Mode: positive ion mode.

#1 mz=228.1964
193.1589 <14> <C13H21O+ loss of H2O + NH3>
186.2217 <12>
175.1483 <27> <C13H19+ loss of 2 H2O + NH3>
158.9642 <13>
109.1016 <24> <C8H13+>
97.1017 <13> <C7H13+>
95.0860 <34> <C7H11+>
90.9772 <100>
83.0861 <17> <C6H11+>
81.0705 <16> <C6H9+>
Ion formula C13H26NO2+; adduct and structure open. (p = 0.99). Retention 10.9 min.

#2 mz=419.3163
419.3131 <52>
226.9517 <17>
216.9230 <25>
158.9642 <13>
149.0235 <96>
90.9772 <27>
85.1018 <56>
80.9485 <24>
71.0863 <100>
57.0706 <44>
Formula candidates: C26H43O4+, score 0.72. Under C26H43O4+: assigned ions: 149.0235 C8H5O3+, 85.1018 C6H13+, 71.0863 C5H11+, 57.0706 C4H9+. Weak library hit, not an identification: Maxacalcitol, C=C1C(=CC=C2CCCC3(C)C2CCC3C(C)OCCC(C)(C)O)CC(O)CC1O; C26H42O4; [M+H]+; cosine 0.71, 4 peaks. Retention 10.7 min.

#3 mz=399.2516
357.1475 <25>
311.2945 <78>
299.1619 <56> <C12H28O6P+>
199.0732 <100> <C6H16O5P+>
123.0419 <20>
109.1015 <19> <C8H13+>
101.0966 <25> <C6H13O+>
83.0861 <30> <C6H11+>
57.0706 <65> <C4H9+>
55.0550 <22> <C4H7+>
Tentatively Tri(butoxyethyl)phosphate, CCCCOCCOP(=O)(OCCOCCCC)OCCOCCCC or a related isomer (C18H39O7P, [M+H]+). (p = 0.52). Retention 10.8 min.
Chance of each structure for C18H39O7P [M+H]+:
- Tri(butoxyethyl)phosphate, CCCCOCCOP(=O)(OCCOCCCC)OCCOCCCC 0.40
- something else 0.60

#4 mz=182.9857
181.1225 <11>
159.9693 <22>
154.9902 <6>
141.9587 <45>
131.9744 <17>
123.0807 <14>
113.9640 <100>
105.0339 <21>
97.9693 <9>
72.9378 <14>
Likely inorganic or metal-containing ion. (p = 0.80). Retention 10.9 min.

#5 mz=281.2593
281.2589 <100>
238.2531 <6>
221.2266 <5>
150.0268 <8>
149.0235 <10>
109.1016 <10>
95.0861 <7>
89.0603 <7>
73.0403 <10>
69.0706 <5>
Losses from the precursor: HNCO to 238.2531. Low-mass fragments fit 109.1016 C8H13+, 95.0861 C7H11+, 73.0403 C2H5N2O+, 69.0706 C5H9+. No formula scored well. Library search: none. Retention 10.8 min.

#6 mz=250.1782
250.1778 <100> <precursor>
229.0017 <7>
227.0224 <7>
226.0431 <7>
193.0839 <13>
161.0962 <23>
124.0874 <9>
123.0808 <7> <C8H11O+>
109.1016 <9> <C8H13+>
95.0861 <8> <C7H11+>
Ion formula C13H25NNaO2+; adduct and structure open. This ion alone may not settle the call. (p = 0.97). Retention 10.8 min.

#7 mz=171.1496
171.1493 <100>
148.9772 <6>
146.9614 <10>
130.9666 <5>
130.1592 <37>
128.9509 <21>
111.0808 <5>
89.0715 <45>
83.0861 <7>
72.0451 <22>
Ion C9H19N2O+, likely [M+H]+ of C9H18N2O; structure open. Retention 10.8 min.

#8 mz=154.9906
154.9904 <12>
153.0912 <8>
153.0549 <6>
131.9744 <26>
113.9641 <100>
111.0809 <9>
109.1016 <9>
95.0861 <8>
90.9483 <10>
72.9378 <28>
Reads as iron adduct ion (FeC4H7N2O+). (p = 0.96). Retention 10.8 min.

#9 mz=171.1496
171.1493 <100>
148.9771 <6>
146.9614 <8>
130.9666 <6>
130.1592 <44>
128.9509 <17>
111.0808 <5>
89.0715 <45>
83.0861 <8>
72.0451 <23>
Ion C9H19N2O+, likely [M+H]+ of C9H18N2O; structure open. Retention 10.9 min.

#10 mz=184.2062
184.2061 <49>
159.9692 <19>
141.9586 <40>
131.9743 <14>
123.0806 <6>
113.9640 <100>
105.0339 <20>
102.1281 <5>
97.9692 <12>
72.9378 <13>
Low-mass fragments fit 102.1281 C6H16N+. No formula scored well. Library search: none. Retention 10.8 min.

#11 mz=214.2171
214.2167 <100> <precursor>
149.9406 <3>
131.9300 <3>
130.1229 <13> <C7H16NO+ loss of C6H12>
123.0807 <2>
99.0809 <4> <C6H11O+>
97.0654 <2> <C6H9O+>
95.0861 <4> <C7H11+>
94.0657 <2>
88.0763 <3> <C4H10NO+>
Ion C13H28NO+, likely [M+H]+ of C13H27NO; structure open. (p = 0.71). Retention 10.7 min.
Chance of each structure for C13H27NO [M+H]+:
- Tridecanamide, CCCCCCCCCCCCC(N)=O 0.15
- N-hexyl-5-methylhexanamide, CCCCCCNC(=O)CCCC(C)C 0.11
- something else 0.74

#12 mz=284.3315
284.3312 <100> <precursor>
187.2252 <2>
186.2218 <19> <C12H28N+ loss of C7H14>
133.0861 <3>
116.1437 <5> <C7H18N+>
99.0810 <13>
95.0861 <2>
89.0603 <6>
71.0862 <3> <C5H11+>
57.0707 <5> <C4H9+>
Ion formula probably C19H42N+. (p = 0.76). Retention 10.8 min.

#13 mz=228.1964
193.1589 <13> <C13H21O+ loss of H2O + NH3>
186.2218 <12>
175.1483 <25> <C13H19+ loss of 2 H2O + NH3>
109.1016 <24> <C8H13+>
97.1017 <12> <C7H13+>
95.0861 <37> <C7H11+>
90.9772 <100>
83.0862 <17> <C6H11+>
81.0705 <16> <C6H9+>
57.0706 <13> <C4H9+>
Ion formula C13H26NO2+; adduct and structure open. (p = 0.99). Retention 10.8 min.

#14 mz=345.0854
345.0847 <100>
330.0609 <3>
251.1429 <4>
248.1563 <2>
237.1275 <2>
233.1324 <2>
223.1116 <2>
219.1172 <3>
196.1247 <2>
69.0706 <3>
Low-mass fragments fit 69.0706 C5H9+. No formula scored well. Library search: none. Retention 10.9 min.

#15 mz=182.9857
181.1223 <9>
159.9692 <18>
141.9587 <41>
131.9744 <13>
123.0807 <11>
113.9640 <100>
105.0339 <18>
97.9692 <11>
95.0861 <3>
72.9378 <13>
Likely inorganic or metal-containing ion. (p = 0.80). Retention 10.8 min.

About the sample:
Mass spectrometer: Q Exactive HF-X
Study design: Interlaboratory comparison of LC-MS analysis of marine dissolved organic matter and algal extracts. Runs are replicate injections of DOM samples and blanks from one lab in positive mode.
Run details: run type: blank; method: positive mode, MS2, Q Exactive HF-X
Study: DOM Interlab-LCMS 2021 - lab 18
Repository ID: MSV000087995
